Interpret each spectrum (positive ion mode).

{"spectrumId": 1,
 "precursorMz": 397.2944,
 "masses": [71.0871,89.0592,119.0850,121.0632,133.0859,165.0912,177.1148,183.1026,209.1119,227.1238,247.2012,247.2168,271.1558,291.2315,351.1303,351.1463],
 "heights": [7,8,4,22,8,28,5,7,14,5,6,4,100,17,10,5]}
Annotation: Tentatively nonoxynol 4, CCCCCCCCCc1ccc(OCCOCCOCCOCCO)cc1 or a related isomer (C23H40O5, [M+H]+). Estimated probability 0.50. tR 22.4 min.
Assigned peaks: m/z 71.0871 C5H11+ | m/z 119.0850 C9H11+ | m/z 165.0912 C10H13O2+ | m/z 183.1026 C10H15O3+ | m/z 271.1558 C14H23O5+ | m/z 291.2315 C19H31O2+
Possible structures for C23H40O5 [M+H]+ (probability): CCCCCCC(C)(C)c1ccc(OCCOCCOCCOCCO)cc1, p=0.25 | nonoxynol 4, CCCCCCCCCc1ccc(OCCOCCOCCOCCO)cc1, p=0.19 | not listed, p=0.56

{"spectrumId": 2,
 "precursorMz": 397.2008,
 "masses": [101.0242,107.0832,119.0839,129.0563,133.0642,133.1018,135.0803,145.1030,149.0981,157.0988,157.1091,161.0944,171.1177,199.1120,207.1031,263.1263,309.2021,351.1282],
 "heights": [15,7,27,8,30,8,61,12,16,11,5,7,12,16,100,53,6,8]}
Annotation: Best ion formula, uncertain: C24H29O5+. Estimated probability 0.58. tR 23.0 min.
Assigned peaks: m/z 101.0242 C4H5O3+ | m/z 129.0563 C6H9O3+ | m/z 133.0642 C9H9O+ | m/z 133.1018 C10H13+ | m/z 135.0803 C9H11O+ | m/z 145.1030 C11H13+ | m/z 149.0981 C10H13O+ | m/z 171.1177 C13H15+ | m/z 199.1120 C14H15O+ | m/z 207.1031 C12H15O3+ | m/z 263.1263 C15H19O4+
Possible structures for C24H30O6 [M+H-H2O]+ (probability): Dimethyldibenzylidene sorbitol, Cc1ccc(C2OC3COC(c4ccc(C)c(C)c4)OC3C(C(O)CO)O2)cc1C, p=0.10 | Cc1cc(C)cc(C2OC3COC(c4cc(C)cc(C)c4)OC3C(C(O)CO)O2)c1, p=0.03 | not listed, p=0.87

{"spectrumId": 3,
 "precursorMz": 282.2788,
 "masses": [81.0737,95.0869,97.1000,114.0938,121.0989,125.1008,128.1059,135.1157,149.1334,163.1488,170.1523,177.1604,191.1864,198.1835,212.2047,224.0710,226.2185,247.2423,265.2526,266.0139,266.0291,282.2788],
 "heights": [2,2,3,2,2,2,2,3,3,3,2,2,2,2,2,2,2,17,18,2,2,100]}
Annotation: Ion C18H36NO+, likely [M+H]+ of C18H35NO; structure open. Estimated probability 0.84. tR 23.6 min.
Assigned peaks: m/z 95.0869 C7H11+ | m/z 97.1000 C7H13+ | m/z 128.1059 C7H14NO+ | m/z 149.1334 C11H17+ | m/z 226.2185 C14H28NO+ (C4H8 lost) | m/z 247.2423 C18H31+ (H2O + NH3 lost) | m/z 265.2526 C18H33O+ (NH3 lost) | m/z 282.2788 precursor

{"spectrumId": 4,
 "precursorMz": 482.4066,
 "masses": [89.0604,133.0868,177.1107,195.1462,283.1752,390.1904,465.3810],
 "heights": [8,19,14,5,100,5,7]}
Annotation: Ion C25H56NO7+, likely [M+NH4]+ of C25H52O7; structure open. Estimated probability 0.85. tR 22.8 min.
Assigned peaks: m/z 283.1752 C12H27O7+ | m/z 465.3810 C25H53O7+ (NH3 lost)
Possible structures for C25H52O7 [M+NH4]+ (probability): CCCCCCCCCCCCCOCCOCCOCCOCCOCCOCCO, p=0.24 | CCCCCCCCCCCC(C)OCCOCCOCCOCCOCCOCCO (in silico), p=0.08 | not listed, p=0.68

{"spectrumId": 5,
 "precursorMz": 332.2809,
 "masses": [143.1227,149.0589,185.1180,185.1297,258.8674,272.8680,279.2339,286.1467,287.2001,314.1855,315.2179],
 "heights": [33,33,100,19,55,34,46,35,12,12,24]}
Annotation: Best ion formula, uncertain: C18H38NO4+. tR 22.5 min.

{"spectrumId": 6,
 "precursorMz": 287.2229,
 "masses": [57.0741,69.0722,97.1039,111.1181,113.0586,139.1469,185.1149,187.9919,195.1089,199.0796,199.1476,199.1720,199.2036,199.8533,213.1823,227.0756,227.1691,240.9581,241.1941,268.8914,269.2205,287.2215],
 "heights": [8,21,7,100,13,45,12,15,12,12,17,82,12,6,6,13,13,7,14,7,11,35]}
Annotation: Ion C16H31O4+, likely [M+H]+ of C16H30O4; structure open. Estimated probability 0.86. tR 22.7 min.
Assigned peaks: m/z 111.1181 C8H15+ | m/z 113.0586 C6H9O2+ | m/z 199.1476 C15H19+ (CH12O4 lost) | m/z 199.1720 C12H23O2+ (C4H8O2 lost) | m/z 287.2215 precursor
Possible structures for C16H30O4 [M+H]+ (probability): 2,2,4-Trimethyl-1,3-pentadienol diisobutyrate, CC(C)C(=O)OCC(C)(C)C(OC(=O)C(C)C)C(C)C, p=0.47 | 2,4,4-trimethylpentane-1,3-diyl bis(2-methylpropanoate), CC(C)C(=O)OCC(C)C(OC(=O)C(C)C)C(C)(C)C, p=0.07 | [2,2,4-trimethyl-3-(2-methylpropanoyloxy)pentyl] butanoate, CCCC(=O)OCC(C)(C)C(OC(=O)C(C)C)C(C)C, p=0.04 | not listed, p=0.42

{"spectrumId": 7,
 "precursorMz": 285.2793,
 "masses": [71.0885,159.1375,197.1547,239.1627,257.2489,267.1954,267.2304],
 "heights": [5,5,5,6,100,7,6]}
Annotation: Losses from the precursor: C2H4 to 257.2489. Tentative formulas, best first: C18H37O2+, score 0.22. tR 24.3 min.

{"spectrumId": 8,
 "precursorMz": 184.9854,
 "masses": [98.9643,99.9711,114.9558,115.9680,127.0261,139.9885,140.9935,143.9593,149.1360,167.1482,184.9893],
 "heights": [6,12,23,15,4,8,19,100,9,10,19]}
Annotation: Reads as inorganic or metal-containing ion. Estimated probability 0.80. tR 22.7 min.

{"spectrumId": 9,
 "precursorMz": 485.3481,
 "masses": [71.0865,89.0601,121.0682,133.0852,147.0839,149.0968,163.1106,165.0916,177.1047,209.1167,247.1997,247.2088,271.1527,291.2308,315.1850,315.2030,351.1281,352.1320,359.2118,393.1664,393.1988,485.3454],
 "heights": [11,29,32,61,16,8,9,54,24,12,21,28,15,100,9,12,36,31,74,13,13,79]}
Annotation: Best ion formula, uncertain: C27H49O7+. Estimated probability 0.64. tR 22.4 min.
Assigned peaks: m/z 71.0865 C5H11+ | m/z 149.0968 C10H13O+ | m/z 165.0916 C10H13O2+ | m/z 209.1167 C12H17O3+ | m/z 247.2088 C17H27O+ | m/z 271.1527 C14H23O5+ | m/z 291.2308 C19H31O2+ | m/z 485.3454 precursor
Possible structures for C27H48O7 [M+H]+ (probability): CCCCCCCCCc1ccc(OCCOCCOCCOCCOCCOCCO)cc1, p=0.38 | CCCCCCCCCc1ccccc1OCCOCCOCCOCCOCCOCCO, p=0.05 | not listed, p=0.57

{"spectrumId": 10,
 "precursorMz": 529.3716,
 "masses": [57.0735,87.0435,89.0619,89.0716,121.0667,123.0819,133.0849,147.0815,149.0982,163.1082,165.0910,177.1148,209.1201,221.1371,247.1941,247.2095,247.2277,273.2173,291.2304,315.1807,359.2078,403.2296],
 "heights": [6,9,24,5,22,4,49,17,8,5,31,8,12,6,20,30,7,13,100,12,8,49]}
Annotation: Ion C29H53O8+, likely [M+H]+ of C29H52O8; structure open. Estimated probability 0.89. tR 22.4 min.
Assigned peaks: m/z 87.0435 C4H7O2+ | m/z 121.0667 C8H9O+ | m/z 123.0819 C8H11O+ | m/z 147.0815 C10H11O+ | m/z 149.0982 C10H13O+ | m/z 165.0910 C10H13O2+ | m/z 247.2277 C14H31O3+ | m/z 291.2304 C19H31O2+ | m/z 315.1807 C16H27O6+ | m/z 359.2078 C18H31O7+
Possible structures for C29H52O8 [M+H]+ (probability): CCCCCCCCCc1ccc(OCCOCCOCCOCCOCCOCCOCCO)cc1, p=0.38 | CCCCCCC(C)(C)c1ccc(OCCOCCOCCOCCOCCOCCOCCO)cc1, p=0.07 | CCCCCCCCCc1ccccc1OCCOCCOCCOCCOCCOCCOCCO, p=0.05 | not listed, p=0.50

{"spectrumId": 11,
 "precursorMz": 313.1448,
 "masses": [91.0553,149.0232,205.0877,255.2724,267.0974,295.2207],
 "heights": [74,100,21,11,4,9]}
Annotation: [M+H]+ of C19H20O4; probably Benzyl butyl phthalate, CCCCOC(=O)c1ccccc1C(=O)OCc1ccccc1 or a near isomer. Estimated probability 0.89. tR 22.5 min.
Assigned peaks: m/z 91.0553 C7H7+ | m/z 149.0232 C8H5O3+ | m/z 205.0877 C12H13O3+
Possible structures for C19H20O4 [M+H]+ (probability): Benzyl butyl phthalate, CCCCOC(=O)c1ccccc1C(=O)OCc1ccccc1, p=0.89 | not listed, p=0.11

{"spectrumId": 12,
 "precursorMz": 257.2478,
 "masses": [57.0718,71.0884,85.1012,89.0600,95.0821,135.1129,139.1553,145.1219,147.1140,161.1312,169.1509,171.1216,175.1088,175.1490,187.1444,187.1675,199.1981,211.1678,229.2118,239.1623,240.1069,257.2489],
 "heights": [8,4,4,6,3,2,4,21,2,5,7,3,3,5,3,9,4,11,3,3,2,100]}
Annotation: Best ion formula, uncertain: C16H33O2+. tR 24.3 min.

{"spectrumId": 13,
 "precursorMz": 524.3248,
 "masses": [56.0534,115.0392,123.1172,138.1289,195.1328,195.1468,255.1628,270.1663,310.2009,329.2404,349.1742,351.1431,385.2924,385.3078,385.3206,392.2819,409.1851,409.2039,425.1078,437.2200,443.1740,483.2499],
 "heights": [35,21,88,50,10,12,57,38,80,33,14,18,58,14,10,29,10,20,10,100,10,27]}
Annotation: Best ion formula, uncertain: C28H46NO8+. Estimated probability 0.53. tR 23.1 min.
Assigned peaks: m/z 115.0392 C5H7O3+ | m/z 123.1172 C9H15+ | m/z 138.1289 C9H16N+ | m/z 310.2009 C17H28NO4+ | m/z 351.1431 C18H23O7+ | m/z 385.2924 C22H41O5+ | m/z 385.3078 C26H41O2+ | m/z 392.2819 C23H38NO4+ | m/z 409.1851 C21H29O8+ | m/z 437.2200 C23H33O8+ (C5H13N lost)

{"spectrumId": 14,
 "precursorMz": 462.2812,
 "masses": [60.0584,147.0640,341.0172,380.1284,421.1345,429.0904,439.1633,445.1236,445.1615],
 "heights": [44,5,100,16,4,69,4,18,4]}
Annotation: Reads as siloxane background ion. Estimated probability 0.95. tR 23.3 min.

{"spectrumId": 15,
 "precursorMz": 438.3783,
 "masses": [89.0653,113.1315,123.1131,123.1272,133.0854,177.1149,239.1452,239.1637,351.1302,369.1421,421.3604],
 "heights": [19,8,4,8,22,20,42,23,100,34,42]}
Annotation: Ion C23H52NO6+, likely [M+NH4]+ of C23H48O6; structure open. Some main peaks are unassigned, so the spectrum may be mixed. tR 22.8 min.

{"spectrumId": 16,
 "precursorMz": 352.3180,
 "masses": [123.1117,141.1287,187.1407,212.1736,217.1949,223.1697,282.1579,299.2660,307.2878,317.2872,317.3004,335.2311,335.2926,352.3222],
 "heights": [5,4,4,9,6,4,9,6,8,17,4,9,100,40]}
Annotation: Best ion formula, uncertain: C22H42NO2+. A better scan would help confirm this. Estimated probability 0.74. tR 23.2 min.
Assigned peaks: m/z 141.1287 C9H17O+ | m/z 223.1697 C14H23O2+ | m/z 317.2872 C22H37O+ (H2O + NH3 lost) | m/z 335.2926 C22H39O2+ (NH3 lost) | m/z 352.3222 precursor

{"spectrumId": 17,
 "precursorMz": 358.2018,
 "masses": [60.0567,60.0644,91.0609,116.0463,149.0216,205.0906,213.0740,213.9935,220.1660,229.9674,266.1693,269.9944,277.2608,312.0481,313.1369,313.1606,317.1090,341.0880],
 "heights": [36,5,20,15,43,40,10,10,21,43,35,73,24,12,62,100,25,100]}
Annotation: Best ion formula, uncertain: C21H28NO4+. A better scan would help confirm this. tR 22.5 min.

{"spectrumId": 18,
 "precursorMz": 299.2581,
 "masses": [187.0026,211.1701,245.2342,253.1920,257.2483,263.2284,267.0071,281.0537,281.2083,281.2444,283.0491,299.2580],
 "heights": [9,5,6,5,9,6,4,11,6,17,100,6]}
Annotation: Composition C18H35O3+; not identified further. A better scan would help confirm this. Some main peaks are unassigned, so the spectrum may be mixed. tR 22.6 min.

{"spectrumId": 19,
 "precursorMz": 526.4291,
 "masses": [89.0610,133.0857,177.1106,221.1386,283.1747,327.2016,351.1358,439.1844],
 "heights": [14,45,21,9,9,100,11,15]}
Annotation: Ion C27H60NO8+, likely [M+NH4]+ of C27H56O8; structure open. Class: Organooxygen compounds. Estimated probability 0.88. tR 22.8 min.
Assigned peaks: m/z 283.1747 C12H27O7+ | m/z 327.2016 C14H31O8+

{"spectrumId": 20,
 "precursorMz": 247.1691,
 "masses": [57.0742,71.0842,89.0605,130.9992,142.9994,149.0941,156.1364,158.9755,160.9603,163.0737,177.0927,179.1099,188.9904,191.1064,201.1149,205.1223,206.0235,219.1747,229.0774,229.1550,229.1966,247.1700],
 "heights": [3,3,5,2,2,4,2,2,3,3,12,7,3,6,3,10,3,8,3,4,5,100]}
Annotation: Best ion formula, uncertain: C16H23O2+. A better scan would help confirm this. tR 23.1 min.

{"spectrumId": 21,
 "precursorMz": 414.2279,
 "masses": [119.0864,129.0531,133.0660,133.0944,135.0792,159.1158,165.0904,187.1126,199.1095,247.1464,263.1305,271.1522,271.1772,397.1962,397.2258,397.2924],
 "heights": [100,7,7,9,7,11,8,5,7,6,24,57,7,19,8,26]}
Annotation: Ion C24H32NO5+, likely [M+NH4]+ of C24H28O5; structure open. A better scan would help confirm this. Estimated probability 0.82. tR 22.6 min.
Assigned peaks: m/z 119.0864 C9H11+ | m/z 133.0660 C9H9O+ | m/z 159.1158 C12H15+ | m/z 165.0904 C10H13O2+ | m/z 187.1126 C13H15O+ | m/z 263.1305 C15H19O4+

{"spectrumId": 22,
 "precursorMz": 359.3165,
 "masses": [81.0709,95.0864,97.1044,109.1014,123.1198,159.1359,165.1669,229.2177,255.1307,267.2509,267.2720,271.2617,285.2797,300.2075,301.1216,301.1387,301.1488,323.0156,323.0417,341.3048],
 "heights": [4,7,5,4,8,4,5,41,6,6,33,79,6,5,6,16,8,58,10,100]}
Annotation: A weak lead: MG 18:0, C21H42O4, [M+H]+. Estimated probability 0.60. tR 24.4 min.
Assigned peaks: m/z 81.0709 C6H9+ | m/z 95.0864 C7H11+ | m/z 109.1014 C8H13+ | m/z 229.2177 C14H29O2+ | m/z 271.2617 C17H35O2+ (C4H8O2 lost) | m/z 285.2797 C18H37O2+ (C3H6O2 lost) | m/z 341.3048 C21H41O3+ (H2O lost)

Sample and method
Mass spectrometer: TripleTOF 5600
Method: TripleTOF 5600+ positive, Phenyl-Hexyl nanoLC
Run type: pooled QC
Data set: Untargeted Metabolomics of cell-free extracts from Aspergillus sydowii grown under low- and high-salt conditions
Tags: untargeted metabolomics, exometabolome, aspergillus
Repository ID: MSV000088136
